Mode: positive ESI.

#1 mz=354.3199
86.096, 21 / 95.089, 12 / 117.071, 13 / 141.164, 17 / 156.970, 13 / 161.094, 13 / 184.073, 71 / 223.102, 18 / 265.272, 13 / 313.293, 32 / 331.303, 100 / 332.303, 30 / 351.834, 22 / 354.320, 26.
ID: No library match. Formula: undetermined. It comes off at 11.0 min.

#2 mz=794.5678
97.103, 5 / 99.039, 6 / 121.026, 5 / 123.081, 6 C8H11O+ / 184.075, 100 C12H10NO+ / 185.084, 10 C12H11NO+• / 599.520, 5 C43H67O+ (loss of C2H14NO7P) / 651.535, 26 / 652.543, 13 C39H75NO4P+ (loss of C6H6O4) / 653.553, 6 C43H73O4+ (loss of C2H8NO4P) / 749.511, 7 C43H74O8P+ (loss of C2H7N) / 790.591, 8 / 792.543, 5 / 794.577, 14 C45H81NO8P+ (precursor).
ID: Tentative composition C45H81NO8P+. It comes off at 11.1 min.

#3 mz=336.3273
81.070, 23 C6H9+ / 95.085, 26 C7H11+ / 97.101, 29 C7H13+ / 109.101, 29 C8H13+ / 121.101, 22 C9H13+ / 123.117, 40 C9H15+ / 137.134, 32 / 161.133, 21 C12H17+ (loss of C10H25NO) / 170.154, 21 C10H20NO+ (loss of C12H22) / 198.190, 30 / 301.295, 29 / 319.299, 100 C22H39O+ (loss of NH3) / 320.305, 37 / 336.326, 76 C22H42NO+ (precursor).
ID: Probably FA 22:2 amide, C22H41NO, as [M+H]+. It comes off at 11.1 min.

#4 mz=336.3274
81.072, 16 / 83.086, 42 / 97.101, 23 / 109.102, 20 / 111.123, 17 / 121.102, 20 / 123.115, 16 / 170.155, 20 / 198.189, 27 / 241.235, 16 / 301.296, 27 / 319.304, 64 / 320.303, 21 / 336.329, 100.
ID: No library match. Formula: undetermined. It comes off at 11.1 min.

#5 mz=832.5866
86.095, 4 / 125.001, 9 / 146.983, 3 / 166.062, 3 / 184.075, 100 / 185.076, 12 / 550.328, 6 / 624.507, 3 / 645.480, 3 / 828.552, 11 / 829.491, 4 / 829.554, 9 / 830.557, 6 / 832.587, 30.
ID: Composition C48H83NO8P+; not identified further. This scan alone may not settle the call. It comes off at 11.2 min.

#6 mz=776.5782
125.000, 12 C2H6O4P+ / 184.074, 100 C5H15NO4P+ / 185.080, 4 / 693.990, 6 / 776.585, 12 C42H83NO9P+ (precursor).
ID: C42H83NO9P+; most likely C42H82NO9P as [M+H]+. No structure assigned. It comes off at 11.2 min.

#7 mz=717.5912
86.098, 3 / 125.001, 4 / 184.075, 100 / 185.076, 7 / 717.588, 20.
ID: Composition C40H82N2O6P+; not identified further. This scan alone may not settle the call. It comes off at 11.2 min.

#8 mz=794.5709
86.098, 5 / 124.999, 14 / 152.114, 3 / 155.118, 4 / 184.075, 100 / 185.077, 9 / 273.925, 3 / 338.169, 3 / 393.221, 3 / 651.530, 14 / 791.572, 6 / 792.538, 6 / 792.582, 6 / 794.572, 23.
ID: Composition C45H81NO8P+; not identified further. It comes off at 11.2 min.

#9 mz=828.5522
86.098, 4 / 125.002, 8 / 146.984, 3 / 184.074, 100 C5H15NO4P+ / 185.079, 8 / 645.485, 4 / 826.590, 2 / 828.558, 5 C48H79NO8P+ (precursor).
ID: Probably PC 40:9, C48H78NO8P, as [M+H]+. It comes off at 11.3 min.

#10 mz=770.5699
86.097, 6 C5H12N+ / 124.998, 8 / 184.075, 100 C12H10NO+ / 185.077, 5 / 347.157, 2 / 436.320, 2 / 523.603, 3 / 766.551, 2 / 766.588, 3 / 767.588, 3 / 768.512, 4 / 768.563, 6 / 770.570, 33 C43H81NO8P+ (precursor).
ID: Tentative composition C43H81NO8P+. This spectrum alone may not be enough to confirm it. It comes off at 11.3 min.

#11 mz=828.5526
86.098, 6 / 125.001, 9 / 146.982, 2 / 184.074, 100 C5H15NO4P+ / 185.075, 4 / 645.485, 5 / 828.551, 5 C48H79NO8P+ (precursor).
ID: Probably PC 40:9, C48H78NO8P, as [M+H]+. It comes off at 11.3 min.

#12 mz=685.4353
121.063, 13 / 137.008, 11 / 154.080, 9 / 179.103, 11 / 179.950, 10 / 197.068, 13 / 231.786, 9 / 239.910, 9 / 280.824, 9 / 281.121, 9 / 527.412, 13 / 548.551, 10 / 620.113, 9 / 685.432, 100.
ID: Composition C42H63NaO4P+; not identified further. This ion alone may not settle the call. It comes off at 11.4 min.

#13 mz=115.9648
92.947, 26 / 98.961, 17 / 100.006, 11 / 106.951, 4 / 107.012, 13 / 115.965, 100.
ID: Reads as inorganic or metal-containing ion. It comes off at 11.4 min.

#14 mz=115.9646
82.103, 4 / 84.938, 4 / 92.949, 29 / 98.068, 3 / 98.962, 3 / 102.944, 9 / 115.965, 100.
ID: Reads as inorganic or metal-containing ion. It comes off at 11.4 min.

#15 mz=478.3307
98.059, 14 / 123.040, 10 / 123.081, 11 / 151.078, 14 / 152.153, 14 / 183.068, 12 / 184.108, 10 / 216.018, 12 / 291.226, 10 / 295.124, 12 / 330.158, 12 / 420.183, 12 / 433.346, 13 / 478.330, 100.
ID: Tentative composition C24H49NO6P+. This scan alone may not settle the call. It comes off at 11.4 min.

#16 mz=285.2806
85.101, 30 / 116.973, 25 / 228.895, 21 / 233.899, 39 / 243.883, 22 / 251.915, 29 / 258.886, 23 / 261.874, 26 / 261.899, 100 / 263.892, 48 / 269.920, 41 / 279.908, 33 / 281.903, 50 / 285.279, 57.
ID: Composition C18H37O2+; not identified further. This scan alone may not settle the call. Some main peaks are unassigned, so the spectrum may be mixed. It comes off at 11.5 min.

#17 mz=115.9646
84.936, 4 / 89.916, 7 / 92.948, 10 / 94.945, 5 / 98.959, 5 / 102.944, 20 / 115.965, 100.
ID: Reads as inorganic or metal-containing ion. It comes off at 11.5 min.

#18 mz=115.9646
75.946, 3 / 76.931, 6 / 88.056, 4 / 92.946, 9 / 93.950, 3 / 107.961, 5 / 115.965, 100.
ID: Reads as inorganic or metal-containing ion. It comes off at 11.5 min.

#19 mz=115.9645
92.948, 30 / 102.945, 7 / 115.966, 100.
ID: Reads as inorganic or metal-containing ion. This scan alone may not settle the call. It comes off at 11.5 min.

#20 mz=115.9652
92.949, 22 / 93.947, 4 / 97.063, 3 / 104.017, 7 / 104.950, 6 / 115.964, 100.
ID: Reads as inorganic or metal-containing ion. It comes off at 11.5 min.

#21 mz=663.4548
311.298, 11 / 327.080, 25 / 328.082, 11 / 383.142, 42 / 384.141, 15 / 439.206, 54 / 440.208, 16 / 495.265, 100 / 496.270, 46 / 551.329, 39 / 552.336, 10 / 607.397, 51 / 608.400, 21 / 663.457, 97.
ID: Likely Tris(2,4-di-tert-butylphenyl)phosphate, CC(C)(C)c1ccc(OP(=O)(Oc2ccc(C(C)(C)C)cc2C(C)(C)C)Oc2ccc(C(C)(C)C)cc2C(C)(C)C)c(C(C)(C)C)c1 or a close isomer (C42H63O4P, [M+H]+). It comes off at 11.6 min.

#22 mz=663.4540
251.048, 10 C12H12O4P+ / 327.080, 60 / 328.080, 13 / 383.145, 41 / 384.144, 13 / 439.202, 61 C26H32O4P+ / 440.200, 19 / 495.266, 97 C30H40O4P+ (loss of C12H24) / 496.276, 18 C30H41O4P+• / 551.333, 33 / 552.337, 9 / 607.388, 77 C38H56O4P+ (loss of C4H8) / 608.394, 17 / 663.450, 100 C42H64O4P+ (precursor).
ID: [M+H]+ of C42H63O4P; best candidate, uncertain: Tris(2,4-di-tert-butylphenyl)phosphate, CC(C)(C)c1ccc(OP(=O)(Oc2ccc(C(C)(C)C)cc2C(C)(C)C)Oc2ccc(C(C)(C)C)cc2C(C)(C)C)c(C(C)(C)C)c1. It comes off at 11.6 min.
Structure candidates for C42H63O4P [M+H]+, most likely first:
Tris(2,4-di-tert-butylphenyl)phosphate, CC(C)(C)c1ccc(OP(=O)(Oc2ccc(C(C)(C)C)cc2C(C)(C)C)Oc2ccc(C(C)(C)C)cc2C(C)(C)C)c(C(C)(C)C)c1 56%
something else 44%

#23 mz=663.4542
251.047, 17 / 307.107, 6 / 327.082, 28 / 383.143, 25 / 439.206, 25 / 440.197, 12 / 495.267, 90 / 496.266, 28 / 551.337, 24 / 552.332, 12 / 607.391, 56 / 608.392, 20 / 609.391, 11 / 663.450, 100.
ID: Tentatively Tris(2,4-di-tert-butylphenyl)phosphate, CC(C)(C)c1ccc(OP(=O)(Oc2ccc(C(C)(C)C)cc2C(C)(C)C)Oc2ccc(C(C)(C)C)cc2C(C)(C)C)c(C(C)(C)C)c1 or a related isomer (C42H63O4P, [M+H]+). It comes off at 11.6 min.

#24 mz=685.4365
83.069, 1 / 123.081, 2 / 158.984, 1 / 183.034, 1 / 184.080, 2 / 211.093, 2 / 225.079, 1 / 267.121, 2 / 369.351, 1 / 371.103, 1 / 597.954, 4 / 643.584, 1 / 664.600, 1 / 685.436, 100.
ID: Tentative composition C42H63NaO4P+. This ion alone may not settle the call. It comes off at 11.6 min.

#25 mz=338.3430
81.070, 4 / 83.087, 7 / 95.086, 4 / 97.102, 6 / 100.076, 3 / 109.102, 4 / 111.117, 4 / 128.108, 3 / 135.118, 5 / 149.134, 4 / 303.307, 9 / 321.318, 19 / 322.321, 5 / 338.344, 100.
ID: Composition C22H44NO+; not identified further. This scan alone may not settle the call. It comes off at 11.7 min.

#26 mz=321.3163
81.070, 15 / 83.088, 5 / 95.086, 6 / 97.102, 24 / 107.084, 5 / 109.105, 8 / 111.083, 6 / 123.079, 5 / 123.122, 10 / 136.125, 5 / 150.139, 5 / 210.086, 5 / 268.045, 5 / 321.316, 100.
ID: Tentative composition C22H41O+. This scan alone may not settle the call. It comes off at 11.7 min.

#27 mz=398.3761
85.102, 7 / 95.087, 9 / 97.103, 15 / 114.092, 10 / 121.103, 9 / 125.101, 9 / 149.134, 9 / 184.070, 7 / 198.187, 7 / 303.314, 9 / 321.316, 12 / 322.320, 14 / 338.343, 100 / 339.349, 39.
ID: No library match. Formula: undetermined. It comes off at 11.8 min.

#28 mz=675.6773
97.102, 6 / 137.062, 6 / 156.142, 5 / 184.073, 16 / 303.315, 5 / 321.309, 9 / 338.342, 100 C22H44NO+ / 339.346, 18 / 383.140, 6 / 478.330, 5 / 542.851, 6 / 551.332, 8 / 663.459, 8 / 673.310, 11.
ID: Tentative composition C44H87N2O2+. It comes off at 11.8 min.

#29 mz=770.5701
81.071, 6 / 125.000, 5 C2H6O4P+ / 171.115, 2 / 181.085, 2 / 184.074, 100 C5H15NO4P+ / 185.076, 7 / 186.083, 3 / 341.309, 4 / 627.536, 17 C41H71O4+ (loss of C2H10NO4P) / 628.534, 5 / 629.534, 4 / 766.575, 4 / 768.556, 4 / 770.567, 19 C43H81NO8P+ (precursor).
ID: Tentative composition C43H81NO8P+. It comes off at 11.8 min.

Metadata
Species: Homo sapiens
MS platform: maXis 4G
Preparation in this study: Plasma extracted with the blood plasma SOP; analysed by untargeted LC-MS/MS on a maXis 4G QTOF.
Material: blood plasma
Clinical group: healthy
Title: Nobel twin study blood plasma
Keywords: blood, serum, twins, NAFLD, Cirrhosis
MassIVE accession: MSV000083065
